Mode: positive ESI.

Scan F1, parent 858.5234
858.525:5512 [precursor], 856.571:1036, 856.507:602,
855.571:2087, 854.569:1759, 674.518:648,
673.523:1286, 672.507:1850, 671.504:3176,
652.531:541, 651.529:1119, 619.320:388,
599.500:1135, 441.305:693, 306.986:525,
305.983:670, 208.000:3740 [C3H8NNaO6P+], 185.074:685,
184.074:9999, 161.133:434 [C12H17+], 147.116:564,
133.100:427
Call: Composition C46H78NNaO10P+; not identified further. Likely class: Glycerophospholipids. A better scan would help confirm this. RT 622 s.

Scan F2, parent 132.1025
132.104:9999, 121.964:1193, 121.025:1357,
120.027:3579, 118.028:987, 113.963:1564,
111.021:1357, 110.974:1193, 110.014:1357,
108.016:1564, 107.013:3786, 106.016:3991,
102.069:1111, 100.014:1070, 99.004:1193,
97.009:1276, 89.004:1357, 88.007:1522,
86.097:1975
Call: Precursor loses CH2O2 to 86.097. Fragments with one fitting formula: 86.097 C5H12N+. Often a marker: 86.097 (leucine or isoleucine immonium); isomers are possible. RT 625 s.

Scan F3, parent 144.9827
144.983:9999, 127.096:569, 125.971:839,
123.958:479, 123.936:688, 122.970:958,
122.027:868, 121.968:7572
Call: Reads as inorganic or metal-containing ion. RT 626 s.

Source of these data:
Species: Mus musculus
Acquired on: maXis
Study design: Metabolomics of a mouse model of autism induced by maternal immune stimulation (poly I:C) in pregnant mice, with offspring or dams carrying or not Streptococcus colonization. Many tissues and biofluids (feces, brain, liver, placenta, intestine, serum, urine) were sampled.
Treatment: poly I:C, no Streptococcus
Material: brain
Data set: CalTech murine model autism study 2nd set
